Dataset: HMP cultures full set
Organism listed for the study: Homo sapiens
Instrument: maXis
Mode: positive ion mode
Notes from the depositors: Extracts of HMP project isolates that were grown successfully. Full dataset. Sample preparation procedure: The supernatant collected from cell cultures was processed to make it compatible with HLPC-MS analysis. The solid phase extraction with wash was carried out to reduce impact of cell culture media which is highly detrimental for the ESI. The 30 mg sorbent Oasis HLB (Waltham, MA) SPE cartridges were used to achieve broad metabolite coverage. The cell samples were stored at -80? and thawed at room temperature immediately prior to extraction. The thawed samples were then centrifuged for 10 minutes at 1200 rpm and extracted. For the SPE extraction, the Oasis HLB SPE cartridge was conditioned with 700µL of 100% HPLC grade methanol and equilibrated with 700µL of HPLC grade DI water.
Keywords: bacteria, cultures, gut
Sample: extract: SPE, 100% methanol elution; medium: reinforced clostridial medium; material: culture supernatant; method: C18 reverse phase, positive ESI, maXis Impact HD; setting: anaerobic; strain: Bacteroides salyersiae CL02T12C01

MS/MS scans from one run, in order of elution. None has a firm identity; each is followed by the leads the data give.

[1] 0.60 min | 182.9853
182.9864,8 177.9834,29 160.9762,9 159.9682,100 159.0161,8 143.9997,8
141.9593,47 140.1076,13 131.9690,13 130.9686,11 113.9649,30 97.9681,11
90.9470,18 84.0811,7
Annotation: Reads as inorganic or metal-containing ion. This scan alone may not settle the call.

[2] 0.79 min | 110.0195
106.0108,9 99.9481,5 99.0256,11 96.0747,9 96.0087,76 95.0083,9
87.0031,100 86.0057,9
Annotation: Probably not a sample metabolite as such: magnesium adduct ion, MgC2H4N3O+. This scan alone may not settle the call.

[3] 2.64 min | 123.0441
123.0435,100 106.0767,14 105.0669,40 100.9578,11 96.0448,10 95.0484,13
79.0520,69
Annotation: Precursor loses CO to 95.0484.

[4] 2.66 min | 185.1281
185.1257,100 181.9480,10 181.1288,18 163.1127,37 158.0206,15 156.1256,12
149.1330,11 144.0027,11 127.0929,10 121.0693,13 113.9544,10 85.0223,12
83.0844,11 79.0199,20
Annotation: No annotation.

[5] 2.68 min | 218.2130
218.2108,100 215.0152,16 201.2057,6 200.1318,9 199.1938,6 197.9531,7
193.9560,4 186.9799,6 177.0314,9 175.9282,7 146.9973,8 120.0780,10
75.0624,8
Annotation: Ion formula probably C12H28NO2+. This scan alone may not settle the call.

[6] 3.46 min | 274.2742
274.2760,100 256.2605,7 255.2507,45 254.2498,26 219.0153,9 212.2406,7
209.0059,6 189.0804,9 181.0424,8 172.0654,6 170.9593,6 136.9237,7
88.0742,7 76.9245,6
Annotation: Unassigned.

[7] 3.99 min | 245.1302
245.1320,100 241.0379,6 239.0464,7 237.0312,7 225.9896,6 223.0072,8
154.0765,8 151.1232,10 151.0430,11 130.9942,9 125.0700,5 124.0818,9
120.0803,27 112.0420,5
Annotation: Unassigned.

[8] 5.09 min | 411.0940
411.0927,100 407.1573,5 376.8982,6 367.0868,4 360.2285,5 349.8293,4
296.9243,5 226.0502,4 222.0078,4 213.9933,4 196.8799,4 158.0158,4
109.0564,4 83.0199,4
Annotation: Ion formula probably C20H15F3N2NaO3+. This ion alone may not settle the call.

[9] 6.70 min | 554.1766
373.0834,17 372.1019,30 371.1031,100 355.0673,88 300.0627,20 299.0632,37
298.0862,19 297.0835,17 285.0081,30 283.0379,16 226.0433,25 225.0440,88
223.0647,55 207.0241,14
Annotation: Reads as siloxane background ion.

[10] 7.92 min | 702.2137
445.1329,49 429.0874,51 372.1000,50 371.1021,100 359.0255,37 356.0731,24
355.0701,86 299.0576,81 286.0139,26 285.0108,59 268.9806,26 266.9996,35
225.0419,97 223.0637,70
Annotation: Reads as siloxane background ion. This scan alone may not settle the call.

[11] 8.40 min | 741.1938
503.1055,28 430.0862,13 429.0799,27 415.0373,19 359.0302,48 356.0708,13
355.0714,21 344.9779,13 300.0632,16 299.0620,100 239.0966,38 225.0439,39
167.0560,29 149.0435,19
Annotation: Reads as siloxane background ion.

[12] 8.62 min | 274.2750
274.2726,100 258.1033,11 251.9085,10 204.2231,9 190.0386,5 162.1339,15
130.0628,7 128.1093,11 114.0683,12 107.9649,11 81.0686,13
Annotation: The ion is C16H36NO2+. This scan alone may not settle the call.

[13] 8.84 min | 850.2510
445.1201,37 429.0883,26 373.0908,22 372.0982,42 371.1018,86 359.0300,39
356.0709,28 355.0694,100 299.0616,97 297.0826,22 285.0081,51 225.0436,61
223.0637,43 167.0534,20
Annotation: Reads as siloxane background ion.

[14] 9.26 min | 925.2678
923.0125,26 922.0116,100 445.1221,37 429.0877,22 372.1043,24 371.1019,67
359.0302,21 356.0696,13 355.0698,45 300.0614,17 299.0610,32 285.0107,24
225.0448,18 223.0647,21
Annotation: Reads as siloxane background ion. This scan alone may not settle the call.

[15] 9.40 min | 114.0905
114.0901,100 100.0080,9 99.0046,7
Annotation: The ion is C6H12NO+. This scan alone may not settle the call.

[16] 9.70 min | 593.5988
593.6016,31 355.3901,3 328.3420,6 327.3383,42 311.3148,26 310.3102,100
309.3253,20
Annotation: [M+H]+ of C38H76N2O2; probably CCCCCCCCCCCCCCCCCC(=O)NCCNC(=O)CCCCCCCCCCCCCCCCC or a near isomer.
Peak assignments: 309.3253: C20H41N2+; 310.3102: C20H40NO+; 327.3383: C20H43N2O+; 593.6016: C38H77N2O2+ (precursor)
Chance of each structure for C38H76N2O2 [M+H]+: CCCCCCCCCCCCCCCCCC(=O)NCCNC(=O)CCCCCCCCCCCCCCCCC, p=74%; other, p=26%

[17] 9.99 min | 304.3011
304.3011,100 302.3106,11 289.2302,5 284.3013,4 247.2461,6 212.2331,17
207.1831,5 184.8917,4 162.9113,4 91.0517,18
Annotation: Ion formula probably C21H38N+.

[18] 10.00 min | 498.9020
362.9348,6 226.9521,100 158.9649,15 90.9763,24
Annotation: Reads as inorganic or metal-containing ion.

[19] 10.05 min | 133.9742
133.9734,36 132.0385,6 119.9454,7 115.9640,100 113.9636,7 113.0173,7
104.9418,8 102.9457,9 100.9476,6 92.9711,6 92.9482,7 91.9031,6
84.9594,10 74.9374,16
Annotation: Reads as inorganic or metal-containing ion. This scan alone may not settle the call.

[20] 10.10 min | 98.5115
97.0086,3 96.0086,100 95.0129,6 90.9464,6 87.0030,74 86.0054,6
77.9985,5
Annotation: No annotation.

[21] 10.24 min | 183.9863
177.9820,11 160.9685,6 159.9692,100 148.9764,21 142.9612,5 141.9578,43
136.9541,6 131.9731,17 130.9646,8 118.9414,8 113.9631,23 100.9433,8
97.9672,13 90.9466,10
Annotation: Reads as inorganic or metal-containing ion.

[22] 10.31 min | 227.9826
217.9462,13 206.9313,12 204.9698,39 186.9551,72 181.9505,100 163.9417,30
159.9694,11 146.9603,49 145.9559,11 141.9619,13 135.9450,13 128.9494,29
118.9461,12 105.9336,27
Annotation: Reads as inorganic or metal-containing ion. This scan alone may not settle the call.

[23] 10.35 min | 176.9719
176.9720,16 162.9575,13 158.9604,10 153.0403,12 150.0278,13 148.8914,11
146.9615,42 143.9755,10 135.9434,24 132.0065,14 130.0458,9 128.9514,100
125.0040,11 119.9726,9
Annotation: Ion formula probably CH7O6P2+.

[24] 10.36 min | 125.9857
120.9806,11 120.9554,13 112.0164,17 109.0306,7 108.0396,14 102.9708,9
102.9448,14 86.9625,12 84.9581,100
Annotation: Probably not a sample metabolite as such: calcium adduct ion, CaC3H4NO2+.

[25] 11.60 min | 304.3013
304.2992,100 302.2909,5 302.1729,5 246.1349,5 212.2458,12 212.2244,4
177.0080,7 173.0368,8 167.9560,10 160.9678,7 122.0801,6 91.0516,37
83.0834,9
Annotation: The ion is C21H38N+. This scan alone may not settle the call.

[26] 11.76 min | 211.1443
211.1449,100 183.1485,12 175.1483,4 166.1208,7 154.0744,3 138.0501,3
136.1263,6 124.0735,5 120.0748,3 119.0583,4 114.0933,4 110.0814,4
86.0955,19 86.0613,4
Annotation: C11H19N2O2+; most likely C11H18N2O2 as [M+H]+. No structure assigned.

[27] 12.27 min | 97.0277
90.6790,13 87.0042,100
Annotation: Ion formula probably C5H5O2+. This scan alone may not settle the call. Some main peaks are unassigned, so the spectrum may be mixed.

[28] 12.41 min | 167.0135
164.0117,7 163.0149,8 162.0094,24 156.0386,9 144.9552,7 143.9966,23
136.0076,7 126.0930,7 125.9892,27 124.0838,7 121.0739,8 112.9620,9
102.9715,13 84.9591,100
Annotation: Probably not a sample metabolite as such: manganese adduct ion, MnC6H10NO+.
